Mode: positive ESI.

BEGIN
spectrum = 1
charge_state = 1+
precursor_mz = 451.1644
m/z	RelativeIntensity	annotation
57.070	10	C4H9+
81.070	9	C6H9+
83.049	26	C5H7O+
95.085	8	C7H11+
107.085	8	C8H11+
109.101	7	C8H13+
117.010	22
119.085	10	C9H11+
133.101	9	C10H13+
147.020	8	C5H8O3P+
147.117	8	C11H15+
165.031	33	C5H10O4P+
173.132	13	C13H17+
175.015	36	C6H8O4P+
231.078	11	C10H16O4P+
271.205	8
272.209	9
275.068	13
321.028	11	C11H15O7P2+
331.130	100
332.133	9
339.038	8	C11H17O8P2+
377.090	28	C15H23O7P2+ (C4H10O lost)
387.192	30
395.101	53	C15H25O8P2+ (C4H8 lost)
432.319	9
433.153	28	C19H31O7P2+ (H2O lost)
451.165	65	C19H33O8P2+ (precursor)
END
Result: Ion formula probably C19H33O8P2+. Retention 314 s.

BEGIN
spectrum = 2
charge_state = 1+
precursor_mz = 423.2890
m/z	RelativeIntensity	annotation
69.070	25	C5H9+
81.070	34	C6H9+
83.085	22	C6H11+
93.070	17	C7H9+
95.085	36	C7H11+
99.080	15	C6H11O+
107.085	31	C8H11+
109.101	19	C8H13+
111.080	16	C7H11O+
119.085	14	C9H11+
121.101	24
123.117	33	C9H15+
135.117	15	C10H15+
137.132	54	C10H17+
139.112	16	C9H15O+
145.101	16	C11H13+
146.060	14
173.096	34	C12H13O+
173.132	14	C13H17+
174.055	53
181.158	15	C12H21O+
189.091	14	C12H13O2+
213.127	17	C15H17O+
225.127	17	C16H17O+
243.138	20	C16H19O2+
335.200	15	C23H27O2+ (C5H12O lost)
405.279	48	C28H37O2+ (H2O lost)
423.290	100	C28H39O3+ (precursor)
END
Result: Ion formula probably C28H39O3+. Retention 328 s.

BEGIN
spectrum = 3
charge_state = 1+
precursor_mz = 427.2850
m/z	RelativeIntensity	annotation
69.070	22	C5H9+
81.070	44	C6H9+
83.085	24	C6H11+
85.065	19	C5H9O+
93.070	16	C7H9+
95.085	38	C7H11+
97.065	17	C6H9O+
99.080	17	C6H11O+
107.085	26	C8H11+
109.101	23	C8H13+
119.085	15	C9H11+
121.065	22	C8H9O+
121.101	21
123.117	62	C9H15+
145.101	15	C11H13+
173.096	18	C12H13O+
175.112	27	C12H15O+
215.143	16	C15H19O+
229.158	28	C16H21O+
267.174	43	C19H23O+
269.190	58	C19H25O+
285.185	33	C19H25O2+
313.216	29	C21H29O2+
391.263	16	C27H35O2+ (2 H2O lost)
409.273	100	C27H37O3+ (H2O lost)
409.314	41
410.276	19
427.284	61	C27H39O4+ (precursor)
END
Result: Ion formula probably C27H39O4+. This scan alone may not settle the call. Retention 354 s.

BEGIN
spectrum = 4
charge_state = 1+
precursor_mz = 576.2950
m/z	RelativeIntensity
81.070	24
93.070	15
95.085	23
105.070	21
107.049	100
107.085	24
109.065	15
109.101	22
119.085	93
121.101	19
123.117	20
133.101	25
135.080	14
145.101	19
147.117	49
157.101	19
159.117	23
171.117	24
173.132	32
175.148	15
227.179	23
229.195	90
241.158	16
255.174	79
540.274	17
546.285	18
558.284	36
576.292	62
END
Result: Formula candidates: C34H42NO7+ 0.88. If C34H42NO7+: main product ions: 558.284 C34H40NO6+, 546.285 C33H40NO6+, 540.274 C34H38NO5+, 255.174 C18H23O+, 241.158 C17H21O+, 229.195 C17H25+, 227.179 C17H23+, 175.148 C13H19+, 173.132 C13H17+, 171.117 C13H15+, 159.117 C12H15+, 157.101 C12H13+, 147.117 C11H15+, 145.101 C11H13+, 135.080 C9H11O+, 133.101 C10H13+, 123.117 C9H15+, 119.085 C9H11+, 109.101 C8H13+, 109.065 C7H9O+, 107.085 C8H11+, 107.049 C7H7O+, 105.070 C8H9+, 95.085 C7H11+, 93.070 C7H9+, 81.070 C6H9+. Losses from the precursor: H2O to 558.284, CH2O to 546.285, 2 H2O to 540.274. Retention 323 s.

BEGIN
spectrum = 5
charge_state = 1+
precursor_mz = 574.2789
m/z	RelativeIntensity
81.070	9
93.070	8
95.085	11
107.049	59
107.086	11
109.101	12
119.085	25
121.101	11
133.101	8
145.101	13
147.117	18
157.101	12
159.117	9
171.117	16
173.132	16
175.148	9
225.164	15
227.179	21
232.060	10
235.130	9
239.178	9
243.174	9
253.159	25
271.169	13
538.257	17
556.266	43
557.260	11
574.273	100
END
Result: Losses from the precursor: 2 H2O to 538.257. Fragments with one fitting formula: 173.132 C13H17+, 171.117 C13H15+, 159.117 C12H15+, 157.101 C12H13+, 147.117 C11H15+, 145.101 C11H13+, 133.101 C10H13+, 119.085 C9H11+, 109.101 C8H13+, 107.086 C8H11+, 107.049 C7H7O+, 95.085 C7H11+, 93.070 C7H9+, 81.070 C6H9+. Retention 347 s.

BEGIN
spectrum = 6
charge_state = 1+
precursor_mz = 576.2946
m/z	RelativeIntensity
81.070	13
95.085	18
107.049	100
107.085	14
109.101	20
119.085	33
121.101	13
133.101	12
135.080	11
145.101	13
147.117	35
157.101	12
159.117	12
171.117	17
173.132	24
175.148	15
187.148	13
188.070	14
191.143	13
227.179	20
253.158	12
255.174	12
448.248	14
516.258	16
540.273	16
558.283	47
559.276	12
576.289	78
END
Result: Formula candidates: C34H42NO7+ 0.80; C26H46N3O9S+ 0.20. If C34H42NO7+: peaks explained: 558.283 C34H40NO6+, 540.273 C34H38NO5+, 448.248 C28H34NO4+, 255.174 C18H23O+, 253.158 C18H21O+, 227.179 C17H23+, 191.143 C13H19O+, 188.070 C11H10NO2+, 187.148 C14H19+, 175.148 C13H19+, 173.132 C13H17+, 171.117 C13H15+, 159.117 C12H15+, 157.101 C12H13+, 147.117 C11H15+, 145.101 C11H13+, 135.080 C9H11O+, 133.101 C10H13+, 119.085 C9H11+, 109.101 C8H13+, 107.085 C8H11+, 107.049 C7H7O+, 95.085 C7H11+, 81.070 C6H9+. Losses from the precursor: H2O to 558.283, 2 H2O to 540.273. Retention 343 s.

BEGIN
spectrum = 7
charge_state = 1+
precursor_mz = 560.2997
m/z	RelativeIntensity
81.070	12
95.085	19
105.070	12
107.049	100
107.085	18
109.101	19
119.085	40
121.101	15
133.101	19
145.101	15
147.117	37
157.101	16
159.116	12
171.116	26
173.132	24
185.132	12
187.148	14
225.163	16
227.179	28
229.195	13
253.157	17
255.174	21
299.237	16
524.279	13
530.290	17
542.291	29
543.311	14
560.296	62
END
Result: Formula candidates: C34H42NO6+ 0.79; C26H46N3O8S+ 0.19. If C34H42NO6+: main product ions: 542.291 C34H40NO5+, 530.290 C33H40NO5+, 524.279 C34H38NO4+, 299.237 C21H31O+, 255.174 C18H23O+, 229.195 C17H25+, 227.179 C17H23+, 225.163 C17H21+, 187.148 C14H19+, 185.132 C14H17+, 173.132 C13H17+, 171.116 C13H15+, 159.116 C12H15+, 157.101 C12H13+, 147.117 C11H15+, 145.101 C11H13+, 133.101 C10H13+, 119.085 C9H11+, 109.101 C8H13+, 107.085 C8H11+, 107.049 C7H7O+, 105.070 C8H9+, 95.085 C7H11+, 81.070 C6H9+. Losses from the precursor: CH2O to 530.290, 2 H2O to 524.279. Retention 350 s.

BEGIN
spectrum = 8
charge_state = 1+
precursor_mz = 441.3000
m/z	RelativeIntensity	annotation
67.054	17	C5H7+
69.070	36	C5H9+
71.086	25	C5H11+
81.070	70	C6H9+
83.085	32	C6H11+
93.070	21	C7H9+
95.085	57	C7H11+
99.080	33	C6H11O+
107.085	36	C8H11+
109.101	66	C8H13+
119.085	21	C9H11+
121.101	27
123.117	54	C9H15+
133.101	19	C10H13+
173.096	31	C12H13O+
175.112	29	C12H15O+
189.091	18	C12H13O2+
215.143	19	C15H19O+
267.174	17	C19H23O+
268.181	21	C19H24O+•
269.189	26	C19H25O+
283.170	20	C19H23O2+
285.184	19	C19H25O2+
323.678	18
395.294	17	C27H39O2+ (CH2O2 lost)
405.279	42	C28H37O2+ (2 H2O lost)
423.291	83
441.301	100	C28H41O4+ (precursor)
END
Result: Composition C28H41O4+; not identified further. Retention 347 s.

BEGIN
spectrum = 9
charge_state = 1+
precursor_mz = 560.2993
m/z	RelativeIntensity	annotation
72.081	52	C4H10N+
81.070	12	C6H9+
95.085	14	C7H11+
105.070	15	C8H9+
107.049	100	C7H7O+
107.085	15	C8H11+
108.052	12
109.101	16	C8H13+
119.085	38	C9H11+
121.101	14
131.085	18	C10H11+
133.101	14	C10H13+
145.101	14	C11H13+
147.117	23	C11H15+
148.075	13	C9H10NO+
157.101	27	C12H13+
159.117	11	C12H15+
171.117	57	C13H15+
173.132	16	C13H17+
185.131	14
213.124	14
227.179	29	C17H23+
229.195	18	C17H25+
287.164	14	C18H23O3+
312.191	14
524.277	12	C34H38NO4+ (2 H2O lost)
542.292	28
560.301	70	C34H42NO6+ (precursor)
END
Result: Ion formula probably C34H42NO6+. Retention 328 s.

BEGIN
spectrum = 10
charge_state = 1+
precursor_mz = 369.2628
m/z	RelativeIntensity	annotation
67.054	31	C5H7+
69.070	14	C5H9+
71.085	22	C5H11+
79.054	17	C6H7+
81.070	33	C6H9+
83.085	16	C6H11+
93.070	28	C7H9+
95.085	30	C7H11+
97.101	19	C7H13+
99.080	27	C6H11O+
100.112	36
105.070	14	C8H9+
107.085	25	C8H11+
109.101	27	C8H13+
119.085	14	C9H11+
121.101	22
125.096	24	C8H13O+
133.101	15	C10H13+
135.117	17	C10H15+
147.117	14	C11H15+
151.112	26	C10H15O+
161.132	14	C12H17+
189.112	19	C9H17O4+
227.126	13
277.216	49	C18H29O2+ (C3H8O3 lost)
324.133	100
351.254	34	C21H35O4+ (H2O lost)
352.127	47
END
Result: Ion formula probably C21H37O5+. Retention 311 s.

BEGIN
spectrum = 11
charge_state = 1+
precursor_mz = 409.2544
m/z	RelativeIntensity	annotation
67.054	1	C5H7+
69.070	1	C5H9+
81.070	1	C6H9+
85.065	1	C5H9O+
93.070	1	C7H9+
95.085	1	C7H11+
105.070	1	C8H9+
107.085	1	C8H11+
109.101	1	C8H13+
113.059	1	C6H9O2+
119.085	1	C9H11+
121.101	1
123.117	1	C9H15+
133.101	1	C10H13+
143.085	1	C11H11+
157.101	1	C12H13+
159.116	1	C12H15+
249.164	1
267.174	3	C19H23O+
269.135	2	C12H22NaO5+
273.109	3
294.109	3
295.150	1
345.004	2
363.016	2
368.020	2
391.259	2
409.255	100	C21H38NaO6+ (precursor)
END
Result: Ion formula probably C21H38NaO6+. Another ion of the same compound would help confirm this. Retention 324 s.

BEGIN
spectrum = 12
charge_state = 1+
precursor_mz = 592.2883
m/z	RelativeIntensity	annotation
69.070	12	C5H9+
95.085	15	C7H11+
107.049	100	C7H7O+
107.085	13	C8H11+
109.101	16	C8H13+
119.085	31	C9H11+
145.101	14	C11H13+
147.117	32	C11H15+
150.091	31	C9H12NO+
157.101	22	C12H13+
159.117	13	C12H15+
171.117	33	C13H15+
173.132	26	C13H17+
175.148	14	C13H19+
176.070	83	C10H10NO2+
188.070	40	C11H10NO2+
189.127	12	C13H17O+
191.143	19	C13H19O+
216.065	15	C12H10NO3+
227.179	28	C17H23+
234.076	23	C12H12NO4+
253.194	20	C19H25+
323.199	13	C22H27O2+
341.210	17	C22H29O3+
556.267	24
564.295	36
574.278	38	C32H41NNaO7+ (H2O lost)
592.286	61	C32H43NNaO8+ (precursor)
END
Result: Ion formula probably C32H43NNaO8+. Another ion of the same compound would help confirm this. Retention 328 s.

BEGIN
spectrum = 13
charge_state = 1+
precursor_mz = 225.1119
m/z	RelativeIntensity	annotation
59.049	5	C3H7O+
85.065	5	C5H9O+
105.070	3	C8H9+
109.065	4	C7H9O+
113.060	16	C6H9O2+
123.080	3	C8H11O+
133.065	3	C9H9O+ (C3H8O3 lost)
137.060	5	C8H9O2+ (C4H8O2 lost)
139.075	8	C8H11O2+ (C4H6O2 lost)
147.080	4	C10H11O+ (C2H6O3 lost)
149.059	4	C9H9O2+ (C3H8O2 lost)
151.075	4	C9H11O2+ (C3H6O2 lost)
161.060	3	C10H9O2+ (C2H8O2 lost)
165.054	9	C9H9O3+ (C3H8O lost)
165.091	10	C10H13O2+ (C2H4O2 lost)
167.070	8	C9H11O3+ (C3H6O lost)
175.075	3	C11H11O2+ (CH6O2 lost)
179.070	3	C10H11O3+ (C2H6O lost)
179.106	5	C11H15O2+ (CH2O2 lost)
181.086	4	C10H13O3+ (C2H4O lost)
182.089	7
183.103	5
184.096	25
193.032	3
193.086	6	C11H13O3+ (CH4O lost)
207.065	9
207.101	8	C12H15O3+ (H2O lost)
225.111	100	C12H17O4+ (precursor)
END
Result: Composition C12H17O4+; not identified further. Retention 341 s.

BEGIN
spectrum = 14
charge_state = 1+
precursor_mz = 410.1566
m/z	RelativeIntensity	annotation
67.054	2	C5H7+
69.070	2	C5H9+
81.070	3	C6H9+
85.065	4	C5H9O+
93.070	2	C7H9+
95.085	3	C7H11+
107.085	2	C8H11+
109.101	4	C8H13+
113.060	2	C6H9O2+
119.085	2	C9H11+
121.101	2
123.117	2	C9H15+
143.085	2	C11H11+
145.101	2	C11H13+
147.117	2	C11H15+
157.101	2	C12H13+
159.117	2	C12H15+
229.158	2	C16H21O+
233.153	2	C15H21O2+
251.179	4	C19H23+
267.174	4	C19H23O+
269.135	2
269.190	5	C19H25O+
273.109	10	C14H18NaO4+
294.109	13	C16H17NNaO3+
391.259	2
393.279	2
410.157	100	C21H25NNaO6+ (precursor)
END
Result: Ion C21H25NNaO6+, likely [M+Na]+ of C21H25NO6; structure open. Retention 322 s.

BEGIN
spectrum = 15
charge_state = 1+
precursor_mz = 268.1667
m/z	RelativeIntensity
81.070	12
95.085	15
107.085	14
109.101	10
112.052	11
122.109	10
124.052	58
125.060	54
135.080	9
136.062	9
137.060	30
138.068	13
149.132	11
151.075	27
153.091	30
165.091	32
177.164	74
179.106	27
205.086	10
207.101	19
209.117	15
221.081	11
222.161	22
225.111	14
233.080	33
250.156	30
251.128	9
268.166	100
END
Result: Ion formula probably C16H23NNaO+. Another ion of the same compound would help confirm this. Retention 350 s.

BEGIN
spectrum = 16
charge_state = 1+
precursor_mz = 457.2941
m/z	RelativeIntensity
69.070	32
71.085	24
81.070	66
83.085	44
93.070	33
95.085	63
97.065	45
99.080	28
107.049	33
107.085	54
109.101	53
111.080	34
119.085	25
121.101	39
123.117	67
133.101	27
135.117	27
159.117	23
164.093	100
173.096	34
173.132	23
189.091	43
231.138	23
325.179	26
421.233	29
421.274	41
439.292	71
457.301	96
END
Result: Losses from the precursor: 2 H2O to 421.274. Fragments with one fitting formula: 173.132 C13H17+, 164.093 C7H10N5+, 159.117 C12H15+, 135.117 C10H15+, 133.101 C10H13+, 123.117 C9H15+, 119.085 C9H11+, 111.080 C7H11O+, 109.101 C8H13+, 107.085 C8H11+, 107.049 C7H7O+, 99.080 C6H11O+, 97.065 C6H9O+, 95.085 C7H11+, 93.070 C7H9+, 83.085 C6H11+, 81.070 C6H9+, 71.085 C5H11+, 69.070 C5H9+. Retention 313 s.

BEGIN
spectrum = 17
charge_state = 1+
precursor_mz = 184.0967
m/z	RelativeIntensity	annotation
67.054	4	C5H7+
72.081	4	C4H10N+
81.070	8	C6H9+
83.049	4	C5H7O+
93.070	5	C7H9+ (C2H5NO3 lost)
95.085	3	C7H11+ (C2H3NO3 lost)
97.065	6	C6H9O+ (C3H5NO2 lost)
100.076	3	C5H10NO+ (C4H4O2 lost)
105.033	5	C7H5O+ (C2H9NO2 lost)
111.044	5	C6H7O2+ (C3H7NO lost)
121.065	4	C8H9O+ (CH5NO2 lost)
121.101	7
123.044	6	C7H7O2+ (C2H7NO lost)
123.080	3	C8H11O+ (CH3NO2 lost)
123.117	3
125.060	32	C7H9O2+ (C2H5NO lost)
129.070	6
139.075	41	C8H11O2+ (CH3NO lost)
141.054	4	C7H9O3+ (C2H5N lost)
142.049	4	C6H8NO3+ (C3H6 lost)
142.077	36
157.086	5	C8H13O3+ (HCN lost)
157.101	25
165.091	5
166.086	10	C9H12NO2+ (H2O lost)
167.070	24	C9H11O3+ (NH3 lost)
167.106	4
184.096	100	C9H14NO3+ (precursor)
END
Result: Ion C9H14NO3+, likely [M+H]+ of C9H13NO3; structure open. Retention 335 s.
Structure candidates for C9H13NO3 [M+H]+, most likely first: 3-Aipta, CC(=O)C1=C(O)C(C(C)C)NC1=O: 0.19; other: 0.81

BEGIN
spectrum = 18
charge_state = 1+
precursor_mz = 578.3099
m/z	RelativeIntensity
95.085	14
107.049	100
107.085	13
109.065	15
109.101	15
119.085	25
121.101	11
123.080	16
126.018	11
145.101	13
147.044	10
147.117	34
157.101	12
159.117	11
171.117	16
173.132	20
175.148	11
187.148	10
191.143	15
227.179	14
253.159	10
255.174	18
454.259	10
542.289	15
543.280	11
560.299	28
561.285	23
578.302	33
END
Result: Formula candidates: C34H44NO7+ 0.65; C27H49NO10P+ 0.34. If C34H44NO7+: fragment formulas: 561.285 C34H41O7+, 560.299 C34H42NO6+, 542.289 C34H40NO5+, 454.259 C27H36NO5+, 255.174 C18H23O+, 253.159 C18H21O+, 227.179 C17H23+, 191.143 C13H19O+, 187.148 C14H19+, 175.148 C13H19+, 173.132 C13H17+, 171.117 C13H15+, 159.117 C12H15+, 157.101 C12H13+, 147.117 C11H15+, 147.044 C9H7O2+, 145.101 C11H13+, 126.018 C5H4NO3+, 123.080 C8H11O+, 119.085 C9H11+, 109.101 C8H13+, 109.065 C7H9O+, 107.085 C8H11+, 107.049 C7H7O+, 95.085 C7H11+. Losses from the precursor: H2O to 560.299, 2 H2O to 542.289. Retention 356 s.

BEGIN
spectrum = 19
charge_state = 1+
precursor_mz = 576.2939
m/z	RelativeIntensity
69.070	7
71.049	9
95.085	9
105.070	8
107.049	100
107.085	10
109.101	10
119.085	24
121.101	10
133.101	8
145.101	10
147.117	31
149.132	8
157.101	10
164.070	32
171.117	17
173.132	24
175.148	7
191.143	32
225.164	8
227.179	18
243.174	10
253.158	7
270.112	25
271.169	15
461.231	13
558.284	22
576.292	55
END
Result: Formula candidates: C34H42NO7+ 0.60; C27H47NO10P+ 0.27; C26H46N3O9S+ 0.10. If C34H42NO7+: assigned ions: 558.284 C34H40NO6+, 461.231 C29H33O5+, 271.169 C18H23O2+, 270.112 C16H16NO3+, 253.158 C18H21O+, 243.174 C17H23O+, 227.179 C17H23+, 225.164 C17H21+, 191.143 C13H19O+, 175.148 C13H19+, 173.132 C13H17+, 171.117 C13H15+, 164.070 C9H10NO2+, 157.101 C12H13+, 149.132 C11H17+, 147.117 C11H15+, 145.101 C11H13+, 133.101 C10H13+, 119.085 C9H11+, 109.101 C8H13+, 107.085 C8H11+, 107.049 C7H7O+, 105.070 C8H9+, 95.085 C7H11+, 71.049 C4H7O+, 69.070 C5H9+. Losses from the precursor: H2O to 558.284. Retention 358 s.

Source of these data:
Organism or sample type: Alternaria
Mass spectrometer: Q Exactive
Preparation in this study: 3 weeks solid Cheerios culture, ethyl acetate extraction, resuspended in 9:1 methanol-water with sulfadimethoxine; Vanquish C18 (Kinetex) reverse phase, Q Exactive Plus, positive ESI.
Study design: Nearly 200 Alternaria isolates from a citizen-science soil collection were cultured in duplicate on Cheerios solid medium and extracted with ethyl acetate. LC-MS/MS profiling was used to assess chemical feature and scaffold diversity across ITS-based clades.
Run details: method: C18 reverse phase, positive ESI, Q Exactive; time: 3 weeks; material: fungal culture extract; extract: ethyl acetate
Data set: Chemical and Genetic Fungal Diversity
Accession: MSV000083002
